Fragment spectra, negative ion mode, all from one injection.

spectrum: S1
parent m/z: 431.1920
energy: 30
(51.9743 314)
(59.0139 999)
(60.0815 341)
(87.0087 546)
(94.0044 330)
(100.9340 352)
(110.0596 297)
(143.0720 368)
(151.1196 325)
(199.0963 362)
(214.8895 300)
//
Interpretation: Ion formula probably C20H31O10-. The spectrum may be mixed. Eluted at 1742 s.

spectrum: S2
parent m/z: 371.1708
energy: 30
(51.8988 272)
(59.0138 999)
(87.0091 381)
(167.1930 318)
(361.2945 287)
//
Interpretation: Ion formula probably C18H27O8-. The spectrum may be mixed. Eluted at 1742 s.

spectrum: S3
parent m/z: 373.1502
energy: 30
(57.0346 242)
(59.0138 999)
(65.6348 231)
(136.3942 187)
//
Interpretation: Fragments: 59.0138 C2H3O2-, 57.0346 C3H5O-. Ion formula C17H25O9-; adduct and structure open. The spectrum may be mixed. Eluted at 1742 s.

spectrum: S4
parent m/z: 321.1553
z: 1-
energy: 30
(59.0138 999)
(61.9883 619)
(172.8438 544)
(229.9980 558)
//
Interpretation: Ion formula probably C14H25O8-. Some main peaks are unassigned, so the spectrum may be mixed. Eluted at 1742 s.

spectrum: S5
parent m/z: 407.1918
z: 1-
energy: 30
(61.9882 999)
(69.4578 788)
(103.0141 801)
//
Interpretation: Ion formula probably C18H31O10-. This ion alone may not settle the call. Some main peaks are unassigned, so the spectrum may be mixed. Eluted at 1742 s.

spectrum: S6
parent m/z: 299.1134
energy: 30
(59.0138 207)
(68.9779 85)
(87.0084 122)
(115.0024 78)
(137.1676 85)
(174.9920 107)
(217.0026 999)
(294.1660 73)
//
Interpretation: Ion formula probably C14H19O7-. This ion alone may not settle the call. Some main peaks are unassigned, so the spectrum may be mixed. The spectrum may be mixed. Eluted at 1742 s.

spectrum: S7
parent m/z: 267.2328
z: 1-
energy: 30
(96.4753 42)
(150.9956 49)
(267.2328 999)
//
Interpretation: Ion formula C17H31O2-; adduct and structure open. A better scan would help confirm this. Eluted at 1743 s.

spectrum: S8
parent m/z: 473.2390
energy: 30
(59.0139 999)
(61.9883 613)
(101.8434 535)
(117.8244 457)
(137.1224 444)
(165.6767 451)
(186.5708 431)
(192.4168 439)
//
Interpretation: Ion formula probably C23H37O10-. A better scan would help confirm this. Some main peaks are unassigned, so the spectrum may be mixed. The spectrum may be mixed. Eluted at 1742 s.

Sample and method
Organism: Caenorhabditis elegans
MS platform: Thermo Orbitrap ID-X Tribrid
Preparation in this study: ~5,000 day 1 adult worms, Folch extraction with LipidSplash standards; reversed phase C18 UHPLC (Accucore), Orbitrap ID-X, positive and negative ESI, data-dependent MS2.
Time: day 1 adult
Medium: NGM plates with OP50, 51 mM NaCl
Material: whole worms (day 1 adults)
Method: negative mode lipidomics, C18
Genotype: wild type
Study: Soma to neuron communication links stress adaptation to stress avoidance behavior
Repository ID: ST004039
